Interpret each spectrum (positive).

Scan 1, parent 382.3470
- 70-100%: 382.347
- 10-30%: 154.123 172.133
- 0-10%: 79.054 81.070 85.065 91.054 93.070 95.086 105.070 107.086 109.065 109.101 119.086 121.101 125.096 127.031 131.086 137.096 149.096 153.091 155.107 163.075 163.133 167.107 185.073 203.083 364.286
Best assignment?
By mass alone: 172.133 C9H18NO2+, 167.107 C10H15O2+, 163.133 C8H19O3+, 154.123 C9H16NO+, 149.096 C10H13O+, 131.086 C10H11+, 121.101 C9H13+, 119.086 C9H11+, 109.101 C8H13+, 109.065 C7H9O+, 107.086 C8H11+, 95.086 C7H11+, 93.070 C7H9+, 85.065 C5H9O+, 81.070 C6H9+, 79.054 C6H7+. Eluted at 10.3 min.

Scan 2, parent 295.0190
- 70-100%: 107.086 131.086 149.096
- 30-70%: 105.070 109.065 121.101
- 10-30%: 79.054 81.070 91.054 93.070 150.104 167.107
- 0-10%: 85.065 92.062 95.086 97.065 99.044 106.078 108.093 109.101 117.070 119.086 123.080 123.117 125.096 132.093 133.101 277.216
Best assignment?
By mass alone: 93.070 C7H9+, 91.054 C7H7+, 85.065 C5H9O+, 81.070 C6H9+, 79.054 C6H7+. Commonly read as 91.054 (benzyl or tropylium), though other structures fit. Eluted at 10.3 min.

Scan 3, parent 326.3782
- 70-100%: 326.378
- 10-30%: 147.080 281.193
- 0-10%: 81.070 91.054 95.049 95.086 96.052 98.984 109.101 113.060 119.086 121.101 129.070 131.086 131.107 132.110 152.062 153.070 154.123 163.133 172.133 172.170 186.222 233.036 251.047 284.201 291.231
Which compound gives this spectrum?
Best ion formula, uncertain: C22H48N+. A better scan would help confirm this. Eluted at 10.3 min.

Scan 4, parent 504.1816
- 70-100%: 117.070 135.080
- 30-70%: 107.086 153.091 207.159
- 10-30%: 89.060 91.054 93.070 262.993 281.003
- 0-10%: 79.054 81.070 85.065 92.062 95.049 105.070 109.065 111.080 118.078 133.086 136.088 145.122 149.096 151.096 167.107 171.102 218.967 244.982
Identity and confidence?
By mass alone: 171.102 C9H15O3+, 167.107 C10H15O2+, 153.091 C9H13O2+, 151.096 C6H15O4+, 149.096 C10H13O+, 135.080 C9H11O+, 133.086 C6H13O3+, 117.070 C9H9+, 109.065 C7H9O+, 107.086 C8H11+, 105.070 C8H9+, 93.070 C7H9+, 91.054 C7H7+, 89.060 C4H9O2+, 85.065 C5H9O+, 79.054 C6H7+. Commonly read as 91.054 (benzyl or tropylium), though other structures fit. Candidate ion formulas, none certain: C32H26NO5+ 0.10. Eluted at 10.3 min.

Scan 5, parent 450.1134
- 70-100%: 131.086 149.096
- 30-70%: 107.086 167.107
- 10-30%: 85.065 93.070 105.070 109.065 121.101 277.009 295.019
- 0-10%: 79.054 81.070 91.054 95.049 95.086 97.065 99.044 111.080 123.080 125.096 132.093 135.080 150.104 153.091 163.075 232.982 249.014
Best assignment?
Candidate ion formulas, none certain: C28H17FNO4+ 0.51. The first would be C28H16FNO4 as [M+H]+. If C28H17FNO4+: fragment formulas: 95.049 C6H7O+, 91.054 C7H7+. Eluted at 10.3 min.

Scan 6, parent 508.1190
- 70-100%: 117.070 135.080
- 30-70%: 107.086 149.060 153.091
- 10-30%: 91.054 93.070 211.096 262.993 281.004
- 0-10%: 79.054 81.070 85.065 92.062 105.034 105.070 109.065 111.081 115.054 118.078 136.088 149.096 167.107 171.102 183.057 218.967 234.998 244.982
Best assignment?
By mass alone: 171.102 C9H15O3+, 153.091 C9H13O2+, 135.080 C9H11O+, 117.070 C9H9+, 109.065 C7H9O+, 107.086 C8H11+, 105.070 C8H9+, 93.070 C7H9+, 91.054 C7H7+, 79.054 C6H7+. Commonly read as 91.054 (benzyl or tropylium), though other structures fit. Candidate ion formulas, none certain: C17H28NNaO13P+ 0.15. Eluted at 10.4 min.

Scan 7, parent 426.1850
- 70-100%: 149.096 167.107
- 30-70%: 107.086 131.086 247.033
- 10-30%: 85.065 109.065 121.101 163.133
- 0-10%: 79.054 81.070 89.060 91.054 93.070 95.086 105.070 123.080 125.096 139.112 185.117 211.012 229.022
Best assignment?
Ion C18H37BrNO5+, likely [M+NH4]+ of C18H33BrO5; structure open. Eluted at 10.4 min.
Peaks:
  79.054 C6H7+
  85.065 C5H9O+
  91.054 C7H7+
  93.070 C7H9+
  105.070 C8H9+
  107.086 C8H11+
  109.065 C7H9O+
  121.101 C9H13+
  131.086 C10H11+
  149.096 C10H13O+
  163.133 C8H19O3+
  167.107 C10H15O2+
  229.022 C10H14BrO+

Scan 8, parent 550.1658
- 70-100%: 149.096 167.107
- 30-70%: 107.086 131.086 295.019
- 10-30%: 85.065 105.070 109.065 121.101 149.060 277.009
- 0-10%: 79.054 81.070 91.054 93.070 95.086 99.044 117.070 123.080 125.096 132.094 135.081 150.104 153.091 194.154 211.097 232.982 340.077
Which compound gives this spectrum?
By mass alone: 167.107 C10H15O2+, 153.091 C9H13O2+, 149.096 C10H13O+, 135.081 C9H11O+, 131.086 C10H11+, 123.080 C8H11O+, 121.101 C9H13+, 109.065 C7H9O+, 107.086 C8H11+, 105.070 C8H9+, 93.070 C7H9+, 91.054 C7H7+, 85.065 C5H9O+, 79.054 C6H7+. Candidate ion formulas, none certain: C20H34NNaO13P+ 0.22. Eluted at 10.4 min.

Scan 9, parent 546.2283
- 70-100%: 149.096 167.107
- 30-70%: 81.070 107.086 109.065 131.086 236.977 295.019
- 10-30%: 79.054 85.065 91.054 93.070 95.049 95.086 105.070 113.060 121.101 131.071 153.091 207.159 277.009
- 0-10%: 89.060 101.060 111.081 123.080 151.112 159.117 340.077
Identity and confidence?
By mass alone: 167.107 C10H15O2+, 159.117 C12H15+, 153.091 C9H13O2+, 151.112 C10H15O+, 149.096 C10H13O+, 131.086 C10H11+, 123.080 C8H11O+, 121.101 C9H13+, 113.060 C6H9O2+, 111.081 C7H11O+, 109.065 C7H9O+, 107.086 C8H11+, 105.070 C8H9+, 101.060 C5H9O2+, 95.086 C7H11+, 95.049 C6H7O+, 93.070 C7H9+, 91.054 C7H7+, 89.060 C4H9O2+, 85.065 C5H9O+, 81.070 C6H9+, 79.054 C6H7+. Candidate ion formulas, none certain: C25H41NO8PS+ 0.10. Eluted at 10.5 min.

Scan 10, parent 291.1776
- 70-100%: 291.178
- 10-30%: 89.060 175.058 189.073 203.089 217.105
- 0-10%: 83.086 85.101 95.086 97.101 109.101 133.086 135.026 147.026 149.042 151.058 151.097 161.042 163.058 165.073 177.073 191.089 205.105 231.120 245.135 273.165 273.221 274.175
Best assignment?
Best ion formula, uncertain: C18H27OS+. Eluted at 10.5 min.
Peaks:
  83.086 C6H11+
  85.101 C6H13+
  95.086 C7H11+
  97.101 C7H13+
  109.101 C8H13+
  135.026 C8H7S+
  147.026 C9H7S+
  149.042 C9H9S+
  151.058 C9H11S+
  161.042 C10H9S+
  163.058 C10H11S+
  165.073 C10H13S+
  175.058 C11H11S+
  177.073 C11H13S+
  189.073 C12H13S+
  191.089 C12H15S+
  203.089 C13H15S+ (loss of C5H12O)
  205.105 C13H17S+ (loss of C5H10O)
  217.105 C14H17S+ (loss of C4H10O)
  231.120 C15H19S+ (loss of C3H8O)
  245.135 C16H21S+ (loss of C2H6O)
  274.175 C18H26S+•
  291.178 C18H27OS+ (precursor)

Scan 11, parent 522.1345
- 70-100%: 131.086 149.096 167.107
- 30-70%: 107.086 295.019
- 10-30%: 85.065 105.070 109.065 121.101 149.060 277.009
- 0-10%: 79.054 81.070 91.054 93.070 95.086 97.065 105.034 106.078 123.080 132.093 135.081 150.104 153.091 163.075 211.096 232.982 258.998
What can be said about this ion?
By mass alone: 167.107 C10H15O2+, 149.096 C10H13O+, 131.086 C10H11+, 121.101 C9H13+, 109.065 C7H9O+, 107.086 C8H11+, 105.070 C8H9+, 93.070 C7H9+, 91.054 C7H7+, 85.065 C5H9O+, 81.070 C6H9+, 79.054 C6H7+. Eluted at 10.5 min.

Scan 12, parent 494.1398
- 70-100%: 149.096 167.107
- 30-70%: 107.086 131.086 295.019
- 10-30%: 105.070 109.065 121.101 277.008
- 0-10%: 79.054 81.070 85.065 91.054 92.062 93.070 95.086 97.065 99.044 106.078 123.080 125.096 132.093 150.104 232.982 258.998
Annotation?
By mass alone: 167.107 C10H15O2+, 149.096 C10H13O+, 131.086 C10H11+, 121.101 C9H13+, 109.065 C7H9O+, 107.086 C8H11+, 105.070 C8H9+, 93.070 C7H9+, 91.054 C7H7+, 85.065 C5H9O+, 79.054 C6H7+. Candidate ion formulas, none certain: C17H30NNaO12P+ 0.12. Eluted at 10.5 min.

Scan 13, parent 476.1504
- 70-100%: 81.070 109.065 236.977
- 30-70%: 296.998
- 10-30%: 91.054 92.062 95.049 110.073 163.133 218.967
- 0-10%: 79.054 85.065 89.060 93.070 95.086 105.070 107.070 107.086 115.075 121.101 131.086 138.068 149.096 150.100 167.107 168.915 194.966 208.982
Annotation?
By mass alone: 167.107 C10H15O2+, 163.133 C8H19O3+, 149.096 C10H13O+, 131.086 C10H11+, 109.065 C7H9O+, 107.086 C8H11+, 107.070 C4H11O3+, 95.049 C6H7O+, 91.054 C7H7+, 89.060 C4H9O2+, 81.070 C6H9+, 79.054 C6H7+. Commonly read as 91.054 (benzyl or tropylium), though other structures fit. Eluted at 10.5 min.

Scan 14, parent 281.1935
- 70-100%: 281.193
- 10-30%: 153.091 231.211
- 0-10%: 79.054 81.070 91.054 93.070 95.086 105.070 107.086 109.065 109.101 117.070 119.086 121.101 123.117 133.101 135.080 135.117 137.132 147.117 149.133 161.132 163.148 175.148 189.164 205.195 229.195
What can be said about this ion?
Best ion formula, uncertain: C17H27O3+. The selected precursor is its M+2 isotope peak. Eluted at 10.5 min.

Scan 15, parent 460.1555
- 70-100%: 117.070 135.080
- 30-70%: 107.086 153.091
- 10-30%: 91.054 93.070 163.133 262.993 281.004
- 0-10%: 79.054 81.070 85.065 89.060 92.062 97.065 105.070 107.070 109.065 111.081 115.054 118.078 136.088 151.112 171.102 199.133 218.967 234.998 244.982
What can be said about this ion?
By mass alone: 171.102 C9H15O3+, 163.133 C8H19O3+, 153.091 C9H13O2+, 135.080 C9H11O+, 117.070 C9H9+, 109.065 C7H9O+, 107.086 C8H11+, 107.070 C4H11O3+, 93.070 C7H9+, 91.054 C7H7+, 89.060 C4H9O2+, 79.054 C6H7+. Commonly read as 91.054 (benzyl or tropylium), though other structures fit. Eluted at 10.5 min.

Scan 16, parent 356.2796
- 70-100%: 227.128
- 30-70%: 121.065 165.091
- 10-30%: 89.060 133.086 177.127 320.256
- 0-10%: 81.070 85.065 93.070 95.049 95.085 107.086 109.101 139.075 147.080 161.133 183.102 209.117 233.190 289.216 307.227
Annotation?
[M+NH4]+ of C20H34O4; best candidate, uncertain: CC(C)(C)CC(C)(C)c1ccc(OCCOCCOCCO)cc1. Eluted at 10.5 min.
Structure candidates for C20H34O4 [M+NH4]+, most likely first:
  CC(C)(C)CC(C)(C)c1ccc(OCCOCCOCCO)cc1 0.61
  CCCCCC(C)(C)c1ccc(OCCOCCOCCO)cc1 0.06
  not listed 0.33
Peaks:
  93.070 C7H9+
  95.049 C6H7O+
  121.065 C8H9O+
  139.075 C8H11O2+
  165.091 C10H13O2+
  177.127 C12H17O+
  227.128 C12H19O4+

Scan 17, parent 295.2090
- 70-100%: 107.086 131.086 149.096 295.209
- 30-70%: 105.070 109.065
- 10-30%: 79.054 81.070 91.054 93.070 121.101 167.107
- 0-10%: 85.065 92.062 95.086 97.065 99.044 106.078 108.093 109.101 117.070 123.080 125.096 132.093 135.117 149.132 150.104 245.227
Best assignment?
Candidate ion formulas, none certain: C18H31OS+ 0.70. If C18H31OS+: assigned ions: 245.227 C18H29+, 149.096 C10H13O+, 131.086 C10H11+, 123.080 C8H11O+, 121.101 C9H13+, 117.070 C9H9+, 109.101 C8H13+, 109.065 C7H9O+, 107.086 C8H11+, 105.070 C8H9+, 97.065 C6H9O+, 95.086 C7H11+, 93.070 C7H9+, 91.054 C7H7+, 85.065 C5H9O+, 81.070 C6H9+, 79.054 C6H7+. Eluted at 10.5 min.

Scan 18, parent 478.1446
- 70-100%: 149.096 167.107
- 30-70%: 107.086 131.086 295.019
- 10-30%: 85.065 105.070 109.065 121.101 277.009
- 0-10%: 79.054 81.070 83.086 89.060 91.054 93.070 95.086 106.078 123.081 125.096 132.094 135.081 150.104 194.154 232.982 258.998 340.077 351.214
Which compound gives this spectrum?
By mass alone: 167.107 C10H15O2+, 149.096 C10H13O+, 131.086 C10H11+, 121.101 C9H13+, 109.065 C7H9O+, 107.086 C8H11+, 105.070 C8H9+, 93.070 C7H9+, 91.054 C7H7+, 85.065 C5H9O+, 79.054 C6H7+. Eluted at 10.5 min.

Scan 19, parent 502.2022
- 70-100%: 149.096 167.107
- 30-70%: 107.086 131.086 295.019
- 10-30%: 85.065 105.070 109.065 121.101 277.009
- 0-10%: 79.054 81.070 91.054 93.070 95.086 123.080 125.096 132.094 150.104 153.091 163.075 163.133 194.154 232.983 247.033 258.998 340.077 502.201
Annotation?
By mass alone: 167.107 C10H15O2+, 163.133 C8H19O3+, 149.096 C10H13O+, 131.086 C10H11+, 121.101 C9H13+, 109.065 C7H9O+, 107.086 C8H11+, 105.070 C8H9+, 93.070 C7H9+, 85.065 C5H9O+, 79.054 C6H7+. Eluted at 10.5 min.

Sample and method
Source given for the study: environmental samples
Mass spectrometer: Q Exactive
Study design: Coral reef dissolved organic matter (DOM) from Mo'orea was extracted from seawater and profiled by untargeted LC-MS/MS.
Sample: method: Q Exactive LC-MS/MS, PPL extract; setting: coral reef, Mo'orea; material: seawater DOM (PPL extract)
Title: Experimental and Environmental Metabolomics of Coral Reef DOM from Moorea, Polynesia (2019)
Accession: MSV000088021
